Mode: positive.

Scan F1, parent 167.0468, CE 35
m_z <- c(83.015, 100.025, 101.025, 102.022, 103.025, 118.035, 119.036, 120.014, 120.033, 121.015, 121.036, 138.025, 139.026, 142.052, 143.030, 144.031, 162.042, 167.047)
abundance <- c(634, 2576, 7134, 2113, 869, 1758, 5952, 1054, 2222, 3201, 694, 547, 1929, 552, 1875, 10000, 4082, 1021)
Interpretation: Ion formula probably C5H12O4P+. Another ion of the same compound would help confirm this. Much of the strong signal is not assigned to this ion. The spectrum may be mixed. Observed at 16.9 min.

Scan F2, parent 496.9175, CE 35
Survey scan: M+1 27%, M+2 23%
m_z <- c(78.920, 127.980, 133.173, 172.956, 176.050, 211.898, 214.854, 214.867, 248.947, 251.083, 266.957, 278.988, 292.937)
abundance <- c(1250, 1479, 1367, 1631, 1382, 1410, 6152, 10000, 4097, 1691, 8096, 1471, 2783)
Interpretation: Reads as inorganic or metal-containing ion. Estimated probability 0.80. Observed at 16.9 min.

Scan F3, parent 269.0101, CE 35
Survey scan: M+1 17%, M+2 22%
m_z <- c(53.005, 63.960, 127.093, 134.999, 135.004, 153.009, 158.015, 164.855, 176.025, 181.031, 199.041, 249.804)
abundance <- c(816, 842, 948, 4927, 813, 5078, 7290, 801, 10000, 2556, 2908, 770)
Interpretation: Reads as metal adduct ion. Estimated probability 0.51. Observed at 17.0 min.

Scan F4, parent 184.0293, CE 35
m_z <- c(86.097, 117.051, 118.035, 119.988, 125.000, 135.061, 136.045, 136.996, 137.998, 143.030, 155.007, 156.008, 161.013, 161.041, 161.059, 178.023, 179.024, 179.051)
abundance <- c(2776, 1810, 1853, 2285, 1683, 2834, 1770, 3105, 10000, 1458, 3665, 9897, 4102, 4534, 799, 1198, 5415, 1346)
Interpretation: No formula scored well. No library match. The spectrum may be mixed. Observed at 17.1 min.

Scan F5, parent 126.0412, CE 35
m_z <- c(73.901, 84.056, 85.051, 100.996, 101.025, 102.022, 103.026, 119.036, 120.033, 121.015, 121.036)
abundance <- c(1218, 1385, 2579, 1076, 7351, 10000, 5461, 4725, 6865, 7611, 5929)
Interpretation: No formula scored well. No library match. Observed at 17.0 min.

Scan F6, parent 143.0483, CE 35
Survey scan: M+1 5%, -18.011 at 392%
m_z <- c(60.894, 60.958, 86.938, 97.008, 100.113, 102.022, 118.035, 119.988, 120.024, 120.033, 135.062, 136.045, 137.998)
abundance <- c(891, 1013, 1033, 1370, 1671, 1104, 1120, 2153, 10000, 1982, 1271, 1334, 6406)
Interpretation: Losses from the precursor: C2H6O to 97.008. No formula scored well. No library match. Observed at 17.0 min.

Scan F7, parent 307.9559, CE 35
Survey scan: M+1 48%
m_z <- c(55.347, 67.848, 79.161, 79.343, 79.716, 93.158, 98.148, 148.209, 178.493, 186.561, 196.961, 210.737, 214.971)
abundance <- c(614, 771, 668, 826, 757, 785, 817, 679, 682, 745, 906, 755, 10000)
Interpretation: Reads as inorganic or metal-containing ion. Estimated probability 0.80. Observed at 17.1 min.

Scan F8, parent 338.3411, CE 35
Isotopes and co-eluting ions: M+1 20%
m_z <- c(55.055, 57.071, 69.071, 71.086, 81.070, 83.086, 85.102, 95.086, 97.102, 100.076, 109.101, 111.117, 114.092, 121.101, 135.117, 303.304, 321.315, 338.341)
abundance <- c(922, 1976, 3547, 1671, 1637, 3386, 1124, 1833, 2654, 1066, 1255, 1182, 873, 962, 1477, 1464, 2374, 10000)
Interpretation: Ion C22H44NO+, likely [M+H]+ of C22H43NO; structure open. Class: Fatty Acyls. Estimated probability 0.94. Observed at 17.0 min.
Peak assignments: m/z 338.341 C22H44NO+ (precursor); m/z 321.315 C22H41O+; m/z 135.117 C10H15+; m/z 121.101 C9H13+; m/z 114.092 C6H12NO+; m/z 111.117 C8H15+; m/z 109.101 C8H13+; m/z 100.076 C5H10NO+; m/z 97.102 C7H13+; m/z 95.086 C7H11+; m/z 85.102 C6H13+; m/z 83.086 C6H11+; m/z 81.070 C6H9+; m/z 71.086 C5H11+; m/z 69.071 C5H9+; m/z 57.071 C4H9+; m/z 55.055 C4H7+

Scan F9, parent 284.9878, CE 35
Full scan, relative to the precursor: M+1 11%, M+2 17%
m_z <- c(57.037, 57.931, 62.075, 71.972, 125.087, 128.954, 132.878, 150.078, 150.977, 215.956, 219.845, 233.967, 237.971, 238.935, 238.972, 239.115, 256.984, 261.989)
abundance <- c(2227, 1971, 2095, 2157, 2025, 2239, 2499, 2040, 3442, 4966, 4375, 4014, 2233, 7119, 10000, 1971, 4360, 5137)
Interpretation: Reads as inorganic or metal-containing ion. Estimated probability 0.80. Observed at 17.0 min.

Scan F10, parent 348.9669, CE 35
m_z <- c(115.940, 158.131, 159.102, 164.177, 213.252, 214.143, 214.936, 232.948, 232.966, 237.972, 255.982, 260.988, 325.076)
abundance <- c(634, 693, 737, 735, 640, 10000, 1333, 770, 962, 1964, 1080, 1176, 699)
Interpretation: Reads as inorganic or metal-containing ion. This scan alone may not settle the call. Estimated probability 0.78. Observed at 16.9 min.

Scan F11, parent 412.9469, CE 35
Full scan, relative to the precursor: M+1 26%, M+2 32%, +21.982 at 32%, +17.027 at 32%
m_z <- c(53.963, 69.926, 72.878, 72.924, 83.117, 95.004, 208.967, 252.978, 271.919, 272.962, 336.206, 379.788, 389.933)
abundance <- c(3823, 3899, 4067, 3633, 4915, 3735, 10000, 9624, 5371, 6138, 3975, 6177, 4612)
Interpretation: Reads as inorganic or metal-containing ion. Estimated probability 0.65. Observed at 16.9 min.

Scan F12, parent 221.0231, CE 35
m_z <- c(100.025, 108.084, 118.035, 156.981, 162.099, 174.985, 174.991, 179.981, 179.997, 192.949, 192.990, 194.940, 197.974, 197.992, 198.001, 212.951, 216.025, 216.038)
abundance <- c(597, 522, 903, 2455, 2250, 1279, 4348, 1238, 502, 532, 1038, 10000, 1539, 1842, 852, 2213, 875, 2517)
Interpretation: Reads as inorganic or metal-containing ion. This scan alone may not settle the call. Estimated probability 0.78. The spectrum may be mixed. Observed at 17.1 min.

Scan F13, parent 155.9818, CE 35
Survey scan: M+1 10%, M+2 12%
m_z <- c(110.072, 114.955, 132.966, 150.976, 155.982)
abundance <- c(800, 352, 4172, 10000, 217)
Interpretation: Reads as inorganic or metal-containing ion. Estimated probability 0.80. Observed at 16.8 min.

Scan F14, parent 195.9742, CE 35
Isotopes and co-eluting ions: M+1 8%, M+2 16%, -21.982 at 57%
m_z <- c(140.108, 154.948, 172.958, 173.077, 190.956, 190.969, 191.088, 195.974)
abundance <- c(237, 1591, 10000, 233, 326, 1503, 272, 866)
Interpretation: Reads as inorganic or metal-containing ion. Estimated probability 0.80. Observed at 16.9 min.

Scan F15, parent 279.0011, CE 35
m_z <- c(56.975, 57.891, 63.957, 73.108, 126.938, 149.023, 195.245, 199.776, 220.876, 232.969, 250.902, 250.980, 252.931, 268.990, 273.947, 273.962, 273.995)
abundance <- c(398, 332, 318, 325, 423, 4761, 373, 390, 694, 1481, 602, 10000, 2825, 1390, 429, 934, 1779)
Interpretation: Reads as inorganic or metal-containing ion. Estimated probability 0.80. The spectrum may be mixed. Observed at 16.8 min.

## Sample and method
Acquired on: Q Exactive
Material: marine particulate matter on filter
Treatment: 13C7,15N-labelled homarine
Setting: Puget Sound seawater, 8 m depth, summer
Latitude and longitude as deposited: 48.15 N, 123.01 W
Time: 48 hours
Dose: 90 nM
Method: HILIC positive mode DDA
Data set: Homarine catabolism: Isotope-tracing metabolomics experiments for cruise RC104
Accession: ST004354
